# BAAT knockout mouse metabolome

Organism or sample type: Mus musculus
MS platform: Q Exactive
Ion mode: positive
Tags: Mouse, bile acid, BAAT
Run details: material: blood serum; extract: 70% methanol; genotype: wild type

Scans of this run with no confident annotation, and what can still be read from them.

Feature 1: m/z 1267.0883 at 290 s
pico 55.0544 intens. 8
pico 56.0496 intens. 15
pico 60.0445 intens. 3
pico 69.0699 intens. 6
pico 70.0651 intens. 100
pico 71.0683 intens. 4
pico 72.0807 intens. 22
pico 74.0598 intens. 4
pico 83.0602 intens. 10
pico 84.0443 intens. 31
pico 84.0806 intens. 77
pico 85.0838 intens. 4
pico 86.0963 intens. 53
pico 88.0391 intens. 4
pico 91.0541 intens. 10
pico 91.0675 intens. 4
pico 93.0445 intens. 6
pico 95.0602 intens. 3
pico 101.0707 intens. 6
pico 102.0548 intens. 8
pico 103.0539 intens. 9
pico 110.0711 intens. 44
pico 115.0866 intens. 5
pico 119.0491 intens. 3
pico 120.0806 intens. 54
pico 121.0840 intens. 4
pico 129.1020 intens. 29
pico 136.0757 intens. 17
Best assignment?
Small ions: 136.0757 C8H10NO+, 129.1020 C6H13N2O+, 120.0806 C8H10N+, 110.0711 C5H8N3+, 103.0539 C8H7+, 102.0548 C4H8NO2+, 101.0707 C4H9N2O+, 93.0445 C5H5N2+, 91.0541 C7H7+, 86.0963 C5H12N+, 84.0806 C5H10N+, 84.0443 C4H6NO+, 83.0602 C4H7N2+, 72.0807 C4H10N+, 70.0651 C4H8N+, 69.0699 C5H9+, 56.0496 C3H6N+, 55.0544 C4H7+. Possible markers: 136.0757 (tyrosine immonium), 120.0806 (phenylalanine immonium), 110.0711 (histidine immonium).

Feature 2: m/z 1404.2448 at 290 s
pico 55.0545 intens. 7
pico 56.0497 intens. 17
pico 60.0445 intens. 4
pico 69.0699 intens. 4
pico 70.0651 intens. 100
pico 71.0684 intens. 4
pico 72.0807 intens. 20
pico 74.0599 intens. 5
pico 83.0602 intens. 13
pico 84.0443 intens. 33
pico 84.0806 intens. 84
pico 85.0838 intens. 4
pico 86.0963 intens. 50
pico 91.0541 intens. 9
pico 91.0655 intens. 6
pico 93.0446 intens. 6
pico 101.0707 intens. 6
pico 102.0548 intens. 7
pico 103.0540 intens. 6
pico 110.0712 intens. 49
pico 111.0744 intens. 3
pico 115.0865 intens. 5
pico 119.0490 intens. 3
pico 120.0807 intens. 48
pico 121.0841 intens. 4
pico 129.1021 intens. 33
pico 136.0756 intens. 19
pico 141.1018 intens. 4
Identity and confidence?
Small ions: 136.0756 C8H10NO+, 129.1021 C6H13N2O+, 120.0807 C8H10N+, 110.0712 C5H8N3+, 103.0540 C8H7+, 102.0548 C4H8NO2+, 101.0707 C4H9N2O+, 93.0446 C5H5N2+, 91.0541 C7H7+, 86.0963 C5H12N+, 84.0806 C5H10N+, 84.0443 C4H6NO+, 83.0602 C4H7N2+, 74.0599 C3H8NO+, 72.0807 C4H10N+, 70.0651 C4H8N+, 56.0497 C3H6N+, 55.0545 C4H7+. Possible markers: 136.0756 (tyrosine immonium), 120.0807 (phenylalanine immonium), 110.0712 (histidine immonium).

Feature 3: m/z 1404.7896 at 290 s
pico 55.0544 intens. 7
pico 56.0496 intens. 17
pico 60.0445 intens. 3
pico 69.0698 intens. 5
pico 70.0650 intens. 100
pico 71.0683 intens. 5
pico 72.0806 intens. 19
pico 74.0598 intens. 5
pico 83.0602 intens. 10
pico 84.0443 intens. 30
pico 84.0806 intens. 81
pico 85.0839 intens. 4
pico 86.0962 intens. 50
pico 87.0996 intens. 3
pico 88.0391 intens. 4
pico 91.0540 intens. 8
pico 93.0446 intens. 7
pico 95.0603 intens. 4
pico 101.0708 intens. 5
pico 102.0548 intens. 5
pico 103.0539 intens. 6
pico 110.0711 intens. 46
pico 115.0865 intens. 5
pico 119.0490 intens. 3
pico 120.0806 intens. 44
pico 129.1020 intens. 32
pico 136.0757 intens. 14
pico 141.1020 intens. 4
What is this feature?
Small ions: 136.0757 C8H10NO+, 129.1020 C6H13N2O+, 120.0806 C8H10N+, 110.0711 C5H8N3+, 103.0539 C8H7+, 102.0548 C4H8NO2+, 101.0708 C4H9N2O+, 93.0446 C5H5N2+, 91.0540 C7H7+, 86.0962 C5H12N+, 84.0806 C5H10N+, 84.0443 C4H6NO+, 83.0602 C4H7N2+, 72.0806 C4H10N+, 70.0650 C4H8N+, 56.0496 C3H6N+, 55.0544 C4H7+. Possible markers: 120.0806 (phenylalanine immonium), 110.0711 (histidine immonium), 86.0962 (leucine or isoleucine immonium).
